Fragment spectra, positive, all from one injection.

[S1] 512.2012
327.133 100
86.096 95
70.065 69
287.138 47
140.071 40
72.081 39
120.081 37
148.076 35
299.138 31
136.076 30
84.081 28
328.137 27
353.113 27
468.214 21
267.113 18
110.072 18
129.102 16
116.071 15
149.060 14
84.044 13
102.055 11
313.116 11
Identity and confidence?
Tentative composition C26H30N3O8+. A better scan would help confirm this. Confidence 0.74. RT 2.5 min.
Fragment ions: m/z 70.065 C4H8N+; m/z 72.081 C4H10N+; m/z 84.044 C4H6NO+; m/z 84.081 C5H10N+; m/z 86.096 C5H12N+; m/z 102.055 C4H8NO2+; m/z 110.072 C5H8N3+; m/z 116.071 C5H10NO2+; m/z 120.081 C8H10N+; m/z 129.102 C6H13N2O+; m/z 136.076 C8H10NO+; m/z 140.071 C7H10NO2+; m/z 148.076 C9H10NO+; m/z 149.060 C9H9O2+; m/z 267.113 C16H15N2O2+; m/z 287.138 C16H19N2O3+; m/z 299.138 C17H19N2O3+; m/z 327.133 C18H19N2O4+ (loss of C8H11NO4); m/z 353.113 C19H17N2O5+ (loss of C7H13NO3); m/z 468.214 C25H30N3O6+ (loss of CO2)

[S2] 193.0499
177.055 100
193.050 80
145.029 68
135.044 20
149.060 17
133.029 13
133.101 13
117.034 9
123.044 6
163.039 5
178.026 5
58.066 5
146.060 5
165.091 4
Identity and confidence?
Composition C10H9O4+; not identified further. Confidence 0.99. RT 2.5 min.
Fragment ions: m/z 117.034 C8H5O+ (loss of C2H4O3); m/z 123.044 C7H7O2+ (loss of C3H2O2); m/z 133.029 C8H5O2+ (loss of C2H4O2); m/z 135.044 C8H7O2+ (loss of C2H2O2); m/z 145.029 C9H5O2+ (loss of CH4O2); m/z 149.060 C9H9O2+ (loss of CO2); m/z 163.039 C9H7O3+ (loss of CH2O); m/z 193.050 C10H9O4+ (precursor)
Chance of each structure for C10H10O5 [M+H-H2O]+: 3-(4-hydroxy-3-methoxyphenyl)prop-2-eneperoxoic acid, COc1cc(C=CC(=O)OO)ccc1O (0.26); not listed (0.74)

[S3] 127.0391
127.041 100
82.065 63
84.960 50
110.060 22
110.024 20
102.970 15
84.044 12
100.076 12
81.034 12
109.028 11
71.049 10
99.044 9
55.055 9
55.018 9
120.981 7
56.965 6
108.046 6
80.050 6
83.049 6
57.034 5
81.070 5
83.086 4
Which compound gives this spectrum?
Tentative composition C6H7O3+. RT 2.3 min.

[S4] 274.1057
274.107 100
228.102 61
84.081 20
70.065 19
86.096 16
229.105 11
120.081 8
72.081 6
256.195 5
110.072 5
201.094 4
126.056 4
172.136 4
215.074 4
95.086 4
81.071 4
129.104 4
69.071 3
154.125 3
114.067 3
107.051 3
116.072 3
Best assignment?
Tentative composition C15H16NO4+. A better scan would help confirm this. Confidence 0.74. RT 2.3 min.
Fragment ions: m/z 69.071 C5H9+; m/z 70.065 C4H8N+; m/z 72.081 C4H10N+; m/z 81.071 C6H9+ (loss of C9H7NO4); m/z 84.081 C5H10N+ (loss of C10H6O4); m/z 95.086 C7H11+ (loss of C8H5NO4); m/z 116.072 C5H10NO2+ (loss of C10H6O2); m/z 120.081 C8H10N+ (loss of C7H6O4); m/z 126.056 C6H8NO2+ (loss of C9H8O2); m/z 228.102 C14H14NO2+ (loss of CH2O2); m/z 274.107 C15H16NO4+ (precursor)

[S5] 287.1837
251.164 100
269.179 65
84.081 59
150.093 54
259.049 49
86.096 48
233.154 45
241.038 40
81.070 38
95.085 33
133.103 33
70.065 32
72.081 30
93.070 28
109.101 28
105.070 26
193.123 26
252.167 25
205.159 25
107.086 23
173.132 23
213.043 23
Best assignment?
Neutral losses: 2 H2O to 251.164, 3 H2O to 233.154. Fragments with one fitting formula: 173.132 C13H17+, 109.101 C8H13+, 107.086 C8H11+, 105.070 C8H9+, 95.085 C7H11+, 93.070 C7H9+, 86.096 C5H12N+, 84.081 C5H10N+, 81.070 C6H9+, 72.081 C4H10N+, 70.065 C4H8N+. Often a marker: 86.096 (leucine or isoleucine immonium), 84.081 (lysine or pipecolate immonium), 70.065 (proline immonium); isomers are possible. Formula: undetermined. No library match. RT 2.3 min.

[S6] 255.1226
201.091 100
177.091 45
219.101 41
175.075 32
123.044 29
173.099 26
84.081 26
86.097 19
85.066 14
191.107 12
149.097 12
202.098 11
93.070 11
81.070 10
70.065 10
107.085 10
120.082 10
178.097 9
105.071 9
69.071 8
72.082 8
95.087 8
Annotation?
Neutral losses: 2 H2O to 219.101, 3 H2O to 201.091, CH2O2 + H2O to 191.107, C6H10O5 to 93.070. Fragments with one fitting formula: 107.085 C8H11+, 105.071 C8H9+, 95.087 C7H11+, 93.070 C7H9+, 86.097 C5H12N+, 85.066 C5H9O+, 84.081 C5H10N+, 81.070 C6H9+, 72.082 C4H10N+, 70.065 C4H8N+, 69.071 C5H9+. Often a marker: 86.097 (leucine or isoleucine immonium), 84.081 (lysine or pipecolate immonium); isomers are possible. Formula: undetermined. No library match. RT 2.4 min.

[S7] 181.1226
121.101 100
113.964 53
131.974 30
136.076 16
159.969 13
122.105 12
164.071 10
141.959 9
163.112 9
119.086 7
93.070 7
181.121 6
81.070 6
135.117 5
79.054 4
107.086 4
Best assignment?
C11H17O2+; most likely C11H16O2 as [M+H]+. No structure assigned. Some main peaks are unassigned, so the spectrum may be mixed. RT 2.3 min.

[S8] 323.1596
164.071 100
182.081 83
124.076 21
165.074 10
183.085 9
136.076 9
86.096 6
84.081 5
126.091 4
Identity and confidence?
Tentative composition C16H23N2O5+. Confidence 0.51. RT 2.4 min.
Fragment ions: m/z 84.081 C5H10N+; m/z 86.096 C5H12N+; m/z 124.076 C7H10NO+ (loss of C9H13NO4); m/z 126.091 C7H12NO+ (loss of C9H11NO4); m/z 136.076 C8H10NO+ (loss of C8H13NO4); m/z 164.071 C9H10NO2+ (loss of C7H13NO3); m/z 182.081 C9H12NO3+ (loss of C7H11NO2)

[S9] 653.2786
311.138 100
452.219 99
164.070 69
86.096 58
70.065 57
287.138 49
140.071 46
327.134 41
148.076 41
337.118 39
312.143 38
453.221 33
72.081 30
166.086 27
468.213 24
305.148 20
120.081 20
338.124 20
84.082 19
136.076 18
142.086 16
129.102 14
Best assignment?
Fragments with one fitting formula: 120.081 C8H10N+, 86.096 C5H12N+, 84.082 C5H10N+, 72.081 C4H10N+, 70.065 C4H8N+. Often a marker: 120.081 (phenylalanine immonium), 86.096 (leucine or isoleucine immonium), 84.082 (lysine or pipecolate immonium); isomers are possible. Formula: undetermined. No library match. RT 2.5 min.

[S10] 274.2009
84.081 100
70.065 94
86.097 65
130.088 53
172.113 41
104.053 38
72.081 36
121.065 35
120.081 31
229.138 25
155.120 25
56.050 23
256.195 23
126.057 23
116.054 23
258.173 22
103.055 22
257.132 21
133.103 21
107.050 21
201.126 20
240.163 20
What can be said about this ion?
Tentative composition C14H28NO4+. Confidence 0.82. RT 2.4 min.
Fragment ions: m/z 56.050 C3H6N+; m/z 70.065 C4H8N+; m/z 72.081 C4H10N+; m/z 84.081 C5H10N+ (loss of C9H18O4); m/z 86.097 C5H12N+ (loss of C9H16O4); m/z 103.055 C8H7+ (loss of C6H21NO4); m/z 107.050 C7H7O+ (loss of C7H21NO3); m/z 120.081 C8H10N+ (loss of C6H18O4); m/z 121.065 C8H9O+ (loss of C6H19NO3); m/z 172.113 C12H14N+ (loss of C2H14O4)

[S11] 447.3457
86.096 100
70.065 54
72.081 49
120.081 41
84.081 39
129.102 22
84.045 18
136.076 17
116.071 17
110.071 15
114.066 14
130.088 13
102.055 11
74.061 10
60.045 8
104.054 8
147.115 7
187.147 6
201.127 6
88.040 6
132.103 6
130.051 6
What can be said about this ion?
Fragments with one fitting formula: 132.103 C6H14NO2+, 120.081 C8H10N+, 116.071 C5H10NO2+, 102.055 C4H8NO2+, 88.040 C3H6NO2+, 86.096 C5H12N+, 84.081 C5H10N+, 84.045 C4H6NO+, 74.061 C3H8NO+, 72.081 C4H10N+, 70.065 C4H8N+, 60.045 C2H6NO+. Often a marker: 120.081 (phenylalanine immonium), 86.096 (leucine or isoleucine immonium), 84.081 (lysine or pipecolate immonium); isomers are possible. Formula: undetermined. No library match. RT 2.5 min.

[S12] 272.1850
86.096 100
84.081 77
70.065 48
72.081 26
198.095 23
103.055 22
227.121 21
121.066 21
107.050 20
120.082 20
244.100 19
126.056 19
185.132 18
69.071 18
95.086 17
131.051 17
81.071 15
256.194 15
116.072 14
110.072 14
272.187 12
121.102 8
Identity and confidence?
C14H26NO4+; most likely C14H25NO4 as [M+H]+. No structure assigned. Likely class: Carboxylic acids and derivatives. Confidence 0.80. RT 2.4 min.
Fragment ions: m/z 69.071 C5H9+; m/z 70.065 C4H8N+; m/z 72.081 C4H10N+; m/z 81.071 C6H9+ (loss of C8H17NO4); m/z 84.081 C5H10N+ (loss of C9H16O4); m/z 86.096 C5H12N+ (loss of C9H14O4); m/z 95.086 C7H11+ (loss of C7H15NO4); m/z 103.055 C8H7+ (loss of C6H19NO4); m/z 107.050 C7H7O+ (loss of C7H19NO3); m/z 116.072 C5H10NO2+ (loss of C9H16O2); m/z 120.082 C8H10N+ (loss of C6H16O4); m/z 121.066 C8H9O+ (loss of C6H17NO3); m/z 121.102 C9H13+ (loss of C5H13NO4); m/z 272.187 C14H26NO4+ (precursor)

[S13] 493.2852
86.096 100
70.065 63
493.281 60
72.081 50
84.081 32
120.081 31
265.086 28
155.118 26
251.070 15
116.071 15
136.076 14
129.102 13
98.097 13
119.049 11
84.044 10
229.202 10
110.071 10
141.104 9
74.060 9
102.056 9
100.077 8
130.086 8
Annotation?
Tentative composition C28H37N4O4+. Confidence 0.50. RT 2.3 min.
Fragment ions: m/z 70.065 C4H8N+; m/z 72.081 C4H10N+; m/z 74.060 C3H8NO+; m/z 84.044 C4H6NO+; m/z 84.081 C5H10N+; m/z 86.096 C5H12N+; m/z 98.097 C6H12N+; m/z 100.077 C5H10NO+; m/z 102.056 C4H8NO2+; m/z 110.071 C5H8N3+; m/z 116.071 C5H10NO2+; m/z 119.049 C8H7O+; m/z 120.081 C8H10N+; m/z 129.102 C6H13N2O+; m/z 130.086 C6H12NO2+; m/z 136.076 C8H10NO+; m/z 155.118 C8H15N2O+; m/z 229.202 C11H25N4O+; m/z 251.070 C16H11O3+; m/z 265.086 C17H13O3+; m/z 493.281 C28H37N4O4+ (precursor)
Chance of each structure for C28H36N4O4 [M+H]+: O=C1C2c3cc(ccc3OC2c2ccc(O)cc2)C2CC(O)=NCCCN1CCCCNCCCN2 (0.21); not listed (0.79)

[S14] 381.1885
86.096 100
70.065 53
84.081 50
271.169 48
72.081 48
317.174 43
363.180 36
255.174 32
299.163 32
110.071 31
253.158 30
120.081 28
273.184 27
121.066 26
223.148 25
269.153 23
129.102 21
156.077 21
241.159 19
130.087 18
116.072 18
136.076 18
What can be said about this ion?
Neutral losses: H2O to 363.180, CH2O2 + H2O to 317.174. Fragments with one fitting formula: 120.081 C8H10N+, 116.072 C5H10NO2+, 86.096 C5H12N+, 84.081 C5H10N+, 72.081 C4H10N+, 70.065 C4H8N+. Often a marker: 120.081 (phenylalanine immonium), 86.096 (leucine or isoleucine immonium), 84.081 (lysine or pipecolate immonium); isomers are possible. Formula: undetermined. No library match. RT 2.3 min.

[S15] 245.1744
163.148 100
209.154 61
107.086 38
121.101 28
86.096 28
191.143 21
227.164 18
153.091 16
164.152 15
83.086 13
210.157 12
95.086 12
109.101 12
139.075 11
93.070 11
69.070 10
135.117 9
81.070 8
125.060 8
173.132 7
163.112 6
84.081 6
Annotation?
Neutral losses: H2O to 227.164, 2 H2O to 209.154, 3 H2O to 191.143. Fragments with one fitting formula: 109.101 C8H13+, 95.086 C7H11+, 86.096 C5H12N+, 84.081 C5H10N+, 83.086 C6H11+, 81.070 C6H9+, 69.070 C5H9+. Often a marker: 86.096 (leucine or isoleucine immonium); isomers are possible. Formula: undetermined. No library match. RT 2.5 min.

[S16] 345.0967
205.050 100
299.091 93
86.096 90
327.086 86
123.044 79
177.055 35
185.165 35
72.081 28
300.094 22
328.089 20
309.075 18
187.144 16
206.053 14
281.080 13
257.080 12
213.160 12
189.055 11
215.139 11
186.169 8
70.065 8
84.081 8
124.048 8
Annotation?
Neutral losses: H2O to 327.086, 2 H2O to 309.075, CH2O2 to 299.091, CH2O2 + H2O to 281.080. Fragments with one fitting formula: 86.096 C5H12N+, 84.081 C5H10N+, 72.081 C4H10N+, 70.065 C4H8N+. Often a marker: 86.096 (leucine or isoleucine immonium); isomers are possible. Formula: undetermined. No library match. RT 2.4 min.

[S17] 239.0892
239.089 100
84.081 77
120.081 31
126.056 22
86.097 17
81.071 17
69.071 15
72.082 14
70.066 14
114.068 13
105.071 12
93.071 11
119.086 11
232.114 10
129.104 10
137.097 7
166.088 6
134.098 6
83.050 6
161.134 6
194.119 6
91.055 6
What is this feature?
Fragments with one fitting formula: 120.081 C8H10N+, 93.071 C7H9+, 86.097 C5H12N+, 84.081 C5H10N+, 81.071 C6H9+, 70.066 C4H8N+, 69.071 C5H9+. Often a marker: 120.081 (phenylalanine immonium), 86.097 (leucine or isoleucine immonium), 84.081 (lysine or pipecolate immonium); isomers are possible. Formula: undetermined. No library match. RT 2.4 min.

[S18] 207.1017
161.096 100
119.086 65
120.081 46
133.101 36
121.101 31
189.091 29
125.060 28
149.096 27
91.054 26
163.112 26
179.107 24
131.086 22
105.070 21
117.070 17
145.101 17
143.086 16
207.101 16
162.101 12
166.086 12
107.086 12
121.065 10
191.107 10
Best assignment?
Neutral losses: H2O to 189.091, CH2O2 to 161.096, C2H2O3 to 133.101, C3H2O3 to 121.101. Fragments with one fitting formula: 145.101 C11H13+, 143.086 C11H11+, 133.101 C10H13+, 131.086 C10H11+, 121.101 C9H13+, 119.086 C9H11+, 117.070 C9H9+, 107.086 C8H11+, 105.070 C8H9+, 91.054 C7H7+. Often a marker: 91.054 (benzyl or tropylium); isomers are possible. Formula: undetermined. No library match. RT 2.3 min.

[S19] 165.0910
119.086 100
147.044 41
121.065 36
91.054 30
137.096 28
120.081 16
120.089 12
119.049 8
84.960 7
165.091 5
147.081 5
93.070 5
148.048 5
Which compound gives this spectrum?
Neutral losses: CO to 137.096, CH2O2 to 119.086. Fragments with one fitting formula: 120.081 C8H10N+, 119.086 C9H11+, 93.070 C7H9+, 91.054 C7H7+. Often a marker: 120.081 (phenylalanine immonium), 91.054 (benzyl or tropylium); isomers are possible. Formula: undetermined. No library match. RT 2.3 min.

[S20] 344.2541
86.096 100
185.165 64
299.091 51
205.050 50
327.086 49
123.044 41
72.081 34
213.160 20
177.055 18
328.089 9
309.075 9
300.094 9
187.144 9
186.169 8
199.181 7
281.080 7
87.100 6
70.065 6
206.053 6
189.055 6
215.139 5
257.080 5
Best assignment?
C17H34N3O4+; most likely C17H33N3O4 as [M+H]+. No structure assigned. Confidence 0.71. RT 2.4 min.
Fragment ions: m/z 70.065 C4H8N+; m/z 72.081 C4H10N+; m/z 86.096 C5H12N+; m/z 123.044 C7H7O2+; m/z 177.055 C10H9O3+ (loss of C7H25N3O); m/z 185.165 C10H21N2O+ (loss of C7H13NO3); m/z 187.144 C9H19N2O2+ (loss of C8H15NO2); m/z 189.055 C11H9O3+ (loss of C6H25N3O); m/z 199.181 C11H23N2O+ (loss of C6H11NO3); m/z 213.160 C11H21N2O2+ (loss of C6H13NO2); m/z 215.139 C10H19N2O3+ (loss of C7H15NO)
Chance of each structure for C17H33N3O4 [M+H]+: Leu-Val-Ile, CCC(C)C(NC(=O)C(NC(=O)C(N)CC(C)C)C(C)C)C(=O)O (0.10); Leu-Val-Leu, CC(C)CC(N)C(=O)NC(C(=O)NC(CC(C)C)C(=O)O)C(C)C (0.06); Val-Ile-Leu, CCC(C)C(NC(=O)C(N)C(C)C)C(=O)NC(CC(C)C)C(=O)O (0.05); Ile-Val-Leu, CCC(C)C(N)C(=O)NC(C(=O)NC(CC(C)C)C(=O)O)C(C)C (0.05); not listed (0.74)

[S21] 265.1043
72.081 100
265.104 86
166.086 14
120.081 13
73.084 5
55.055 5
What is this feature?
Fragments with one fitting formula: 120.081 C8H10N+, 72.081 C4H10N+. Formula: undetermined. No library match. RT 2.4 min.

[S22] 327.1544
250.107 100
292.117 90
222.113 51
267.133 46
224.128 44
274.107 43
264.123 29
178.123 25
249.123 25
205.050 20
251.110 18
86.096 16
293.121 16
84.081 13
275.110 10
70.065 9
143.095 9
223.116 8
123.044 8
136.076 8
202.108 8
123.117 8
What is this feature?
Tentative composition C15H23N2O6+. Confidence 0.52. RT 2.4 min.
Fragment ions: m/z 70.065 C4H8N+; m/z 84.081 C5H10N+; m/z 86.096 C5H12N+; m/z 123.044 C7H7O2+; m/z 123.117 C9H15+; m/z 136.076 C8H10NO+ (loss of C7H13NO5); m/z 178.123 C11H16NO+ (loss of C4H7NO5); m/z 202.108 C9H16NO4+ (loss of C6H7NO2); m/z 222.113 C12H16NO3+ (loss of C3H7NO3); m/z 224.128 C12H18NO3+ (loss of C3H5NO3); m/z 249.123 C13H17N2O3+ (loss of C2H6O3); m/z 250.107 C13H16NO4+ (loss of C2H7NO2); m/z 264.123 C14H18NO4+ (loss of CH5NO2); m/z 267.133 C13H19N2O4+ (loss of C2H4O2); m/z 274.107 C15H16NO4+ (loss of 2 H2O + NH3); m/z 292.117 C15H18NO5+ (loss of H2O + NH3)

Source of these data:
Source: Mus musculus
Instrument: Q-Exactive
Study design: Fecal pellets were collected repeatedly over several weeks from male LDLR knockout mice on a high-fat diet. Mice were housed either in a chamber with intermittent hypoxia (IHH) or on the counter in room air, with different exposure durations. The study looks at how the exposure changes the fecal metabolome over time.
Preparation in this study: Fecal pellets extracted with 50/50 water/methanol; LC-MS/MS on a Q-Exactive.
Medium: high-fat diet
Material: feces
Treatment: intermittent hypoxia (IHH)
Latitude and longitude as deposited: 32.84 N, 117.26 W
Setting: In chamber
Dose: 4 weeks
Cage: 10
Extract: 50/50 water/methanol
Genotype: LDLR knockout
Time: collection 1
Project: Mouse Fecal Metabolites
Tags: Mouse, Fecal, Feces
